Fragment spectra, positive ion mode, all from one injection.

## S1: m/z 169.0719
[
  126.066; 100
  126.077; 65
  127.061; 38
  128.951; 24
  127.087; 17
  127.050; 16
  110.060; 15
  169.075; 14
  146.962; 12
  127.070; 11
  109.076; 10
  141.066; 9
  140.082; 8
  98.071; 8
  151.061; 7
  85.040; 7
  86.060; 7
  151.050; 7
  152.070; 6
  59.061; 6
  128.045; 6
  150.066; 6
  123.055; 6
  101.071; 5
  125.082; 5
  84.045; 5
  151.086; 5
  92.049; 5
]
Mass differences fit C2H2O to 127.061, HNCO to 126.066. Peaks explained: 151.061 C6H7N4O+, 127.061 C4H7N4O+, 127.050 C5H7N2O2+, 126.066 C5H8N3O+, 98.071 C4H8N3+, 85.040 C3H5N2O+. Likely formula C6H8N4O2 ([M+H]+, ion C6H9N4O2+). (p = 0.79). Retention 704 s.

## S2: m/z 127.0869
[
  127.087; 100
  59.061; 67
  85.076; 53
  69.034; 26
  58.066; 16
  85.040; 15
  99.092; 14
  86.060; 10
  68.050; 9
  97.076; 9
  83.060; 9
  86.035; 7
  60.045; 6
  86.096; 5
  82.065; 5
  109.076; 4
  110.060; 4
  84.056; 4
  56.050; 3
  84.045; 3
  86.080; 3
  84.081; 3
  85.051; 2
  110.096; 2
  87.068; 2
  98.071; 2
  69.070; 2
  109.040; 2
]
Mass differences fit CO to 99.092, CH2O to 97.076, C2H2O to 85.076, C3H6 to 85.040. Assigned ions: 99.092 C5H11N2+, 85.076 C4H9N2+, 85.040 C3H5N2O+, 69.034 C4H5O+, 59.061 C2H7N2+, 58.066 C3H8N+. Likely formula C6H10N2O ([M+H]+, ion C6H11N2O+). (p = 0.88). Retention 706 s.
Possible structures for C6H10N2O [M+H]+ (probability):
  CC=CC(=O)NC(C)=N (in silico) 8%
  2,6-dimethyl-4,5-dihydropyrimidin-4-ol, CC1=NC(C)=NC(O)C1 6%
  2-methyl-1,4,5,6-tetrahydro-1,3-diazepin-7-one, CC1=NCCCC(=O)N1 5%
  N-(methyliminomethyl)but-2-enamide, CC=CC(=O)NC=NC 5%
  other 76%

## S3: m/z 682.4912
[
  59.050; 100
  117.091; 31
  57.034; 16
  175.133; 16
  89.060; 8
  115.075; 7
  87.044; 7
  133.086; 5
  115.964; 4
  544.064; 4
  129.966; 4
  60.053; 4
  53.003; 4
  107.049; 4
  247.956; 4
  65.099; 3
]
Fragments with one fitting formula: 117.091 C6H13O2+, 115.075 C6H11O2+, 89.060 C4H9O2+, 87.044 C4H7O2+, 59.050 C3H7O+, 57.034 C3H5O+. No confident formula. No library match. Retention 583 s.

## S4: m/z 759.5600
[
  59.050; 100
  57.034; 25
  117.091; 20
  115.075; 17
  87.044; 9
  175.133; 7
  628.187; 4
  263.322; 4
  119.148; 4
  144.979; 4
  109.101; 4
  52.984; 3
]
Candidate ion formulas, none certain: C42H79O11+ 0.68; C40H80NaO11+ 0.08. If right, neutral C42H78O11, [M+H]+. If C42H79O11+: peaks explained: 117.091 C6H13O2+, 115.075 C6H11O2+, 59.050 C3H7O+, 57.034 C3H5O+. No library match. Retention 583 s.

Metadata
Organism: Mus musculus
MS platform: Q Exactive
This injection: method: C18 reverse phase, positive mode, Q Exactive; material: serum; extract: methanol-water (4:1); treatment: sleep deprivation; strain: C57BL/6N
Dataset: ONR Primary - plasma
Tags: sleep, GNPS, plasma, metabolomics
